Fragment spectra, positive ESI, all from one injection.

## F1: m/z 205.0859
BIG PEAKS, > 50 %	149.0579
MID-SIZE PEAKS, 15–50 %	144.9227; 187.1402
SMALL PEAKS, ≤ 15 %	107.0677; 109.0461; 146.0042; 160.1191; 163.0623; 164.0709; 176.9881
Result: Best ion formula, uncertain: C12H13O3+. This scan alone may not settle the call. Much of the strong signal is not assigned to this ion. Retention time: 879 s.

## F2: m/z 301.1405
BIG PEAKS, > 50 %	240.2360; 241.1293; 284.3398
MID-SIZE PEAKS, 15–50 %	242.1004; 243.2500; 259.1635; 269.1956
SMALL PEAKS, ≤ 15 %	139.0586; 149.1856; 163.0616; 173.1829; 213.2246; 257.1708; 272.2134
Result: Best ion formula, uncertain: C16H22NaO4+. This scan alone may not settle the call. Much of the strong signal is not assigned to this ion. Retention time: 881 s.

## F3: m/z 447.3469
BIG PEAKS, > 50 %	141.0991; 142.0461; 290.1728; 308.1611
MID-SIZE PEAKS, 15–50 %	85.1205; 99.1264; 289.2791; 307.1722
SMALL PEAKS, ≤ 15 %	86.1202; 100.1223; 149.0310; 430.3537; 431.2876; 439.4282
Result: Best ion formula, uncertain: C28H47O4+. Much of the strong signal is not assigned to this ion. Retention time: 883 s.

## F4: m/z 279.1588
BIG PEAKS, > 50 %	149.0233 [C8H5O3+]
Result: C16H23O4+; most likely C16H22O4 as [M+H]+. No structure assigned. This scan alone may not settle the call. Estimated probability 0.75. Retention time: 884 s.
Chance of each structure for C16H22O4 [M+H]+: Dibutyl phthalate, CCCCOC(=O)c1ccccc1C(=O)OCCCC, p=0.23; Diisobutyl phthalate, CC(C)COC(=O)c1ccccc1C(=O)OCC(C)C, p=0.06; Octyl hydrogen phthalate, CCCCCCCCOC(=O)c1ccccc1C(=O)O, p=0.06; other, p=0.65

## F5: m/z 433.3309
BIG PEAKS, > 50 %	149.0234 [C8H5O3+]
MID-SIZE PEAKS, 15–50 %	98.9840
SMALL PEAKS, ≤ 15 %	123.0417; 133.0863; 134.0903; 137.0573; 197.0788; 208.9535; 210.9499; 211.0941; 271.1148; 381.8375; 391.0204
Result: Best ion formula, uncertain: C27H45O4+. Estimated probability 0.58. Retention time: 886 s.
Chance of each structure for C27H44O4 [M+H]+: 2-O-decyl 1-O-nonyl benzene-1,2-dicarboxylate, CCCCCCCCCCOC(=O)c1ccccc1C(=O)OCCCCCCCCC, p=0.16; other, p=0.84

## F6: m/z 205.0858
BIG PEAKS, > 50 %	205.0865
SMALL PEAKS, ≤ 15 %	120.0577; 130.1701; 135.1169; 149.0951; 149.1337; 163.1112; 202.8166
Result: Best ion formula, uncertain: C12H13O3+. This scan alone may not settle the call. Retention time: 891 s.

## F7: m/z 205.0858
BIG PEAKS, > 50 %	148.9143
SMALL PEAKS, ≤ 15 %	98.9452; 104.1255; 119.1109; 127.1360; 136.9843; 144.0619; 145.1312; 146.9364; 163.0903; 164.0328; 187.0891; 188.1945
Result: Best ion formula, uncertain: C12H13O3+. This scan alone may not settle the call. Much of the strong signal is not assigned to this ion. Retention time: 892 s.

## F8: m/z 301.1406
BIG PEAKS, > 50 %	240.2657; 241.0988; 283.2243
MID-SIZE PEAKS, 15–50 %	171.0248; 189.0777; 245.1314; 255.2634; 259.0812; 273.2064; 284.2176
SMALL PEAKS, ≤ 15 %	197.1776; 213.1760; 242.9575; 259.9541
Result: Best ion formula, uncertain: C16H22NaO4+. This scan alone may not settle the call. Much of the strong signal is not assigned to this ion. Retention time: 893 s.

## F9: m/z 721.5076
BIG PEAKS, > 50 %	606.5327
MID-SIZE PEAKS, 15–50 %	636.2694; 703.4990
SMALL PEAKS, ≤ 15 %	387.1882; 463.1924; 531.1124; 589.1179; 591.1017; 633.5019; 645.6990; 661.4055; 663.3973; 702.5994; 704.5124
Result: Precursor loses H2O to 703.4990. Candidate ion formulas, none certain: C42H70N2NaO6+, score 0.12. Retention time: 899 s.

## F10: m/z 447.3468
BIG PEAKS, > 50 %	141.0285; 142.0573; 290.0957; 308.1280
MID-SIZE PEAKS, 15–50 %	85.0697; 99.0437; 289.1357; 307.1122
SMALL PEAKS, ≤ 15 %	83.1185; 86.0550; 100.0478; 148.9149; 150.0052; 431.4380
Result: Best ion formula, uncertain: C28H47O4+. This scan alone may not settle the call. Much of the strong signal is not assigned to this ion. Retention time: 902 s.

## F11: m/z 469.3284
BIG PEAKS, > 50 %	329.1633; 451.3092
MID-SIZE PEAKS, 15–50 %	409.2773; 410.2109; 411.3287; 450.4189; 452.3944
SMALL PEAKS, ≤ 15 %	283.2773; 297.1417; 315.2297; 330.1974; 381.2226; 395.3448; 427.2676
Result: Best ion formula, uncertain: C28H46NaO4+. This ion alone may not settle the call. Retention time: 903 s.

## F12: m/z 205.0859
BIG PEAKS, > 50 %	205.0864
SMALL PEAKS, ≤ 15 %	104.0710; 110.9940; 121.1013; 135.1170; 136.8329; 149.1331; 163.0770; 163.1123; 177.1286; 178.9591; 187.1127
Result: Best ion formula, uncertain: C12H13O3+. This scan alone may not settle the call. Retention time: 903 s.

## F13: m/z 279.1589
BIG PEAKS, > 50 %	149.0234 [C8H5O3+]
Result: C16H23O4+; most likely C16H22O4 as [M+H]+. No structure assigned. This scan alone may not settle the call. Estimated probability 0.79. Retention time: 906 s.
Chance of each structure for C16H22O4 [M+H]+: Dibutyl phthalate, CCCCOC(=O)c1ccccc1C(=O)OCCCC, p=0.29; Octyl hydrogen phthalate, CCCCCCCCOC(=O)c1ccccc1C(=O)O, p=0.04; Diisobutyl phthalate, CC(C)COC(=O)c1ccccc1C(=O)OCC(C)C, p=0.04; other, p=0.63

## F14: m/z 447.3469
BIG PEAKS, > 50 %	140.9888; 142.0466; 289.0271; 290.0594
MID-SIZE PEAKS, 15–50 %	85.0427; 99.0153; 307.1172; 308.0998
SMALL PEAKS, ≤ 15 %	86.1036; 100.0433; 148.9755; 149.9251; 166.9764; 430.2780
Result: Best ion formula, uncertain: C28H47O4+. This scan alone may not settle the call. Much of the strong signal is not assigned to this ion. Retention time: 912 s.

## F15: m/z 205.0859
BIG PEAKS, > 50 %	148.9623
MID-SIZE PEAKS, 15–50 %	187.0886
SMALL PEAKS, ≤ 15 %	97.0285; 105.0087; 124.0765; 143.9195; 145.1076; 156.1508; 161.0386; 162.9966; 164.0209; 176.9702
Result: Best ion formula, uncertain: C12H13O3+. This scan alone may not settle the call. Much of the strong signal is not assigned to this ion. Retention time: 914 s.

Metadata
MS platform: LTQ Velos ETD
This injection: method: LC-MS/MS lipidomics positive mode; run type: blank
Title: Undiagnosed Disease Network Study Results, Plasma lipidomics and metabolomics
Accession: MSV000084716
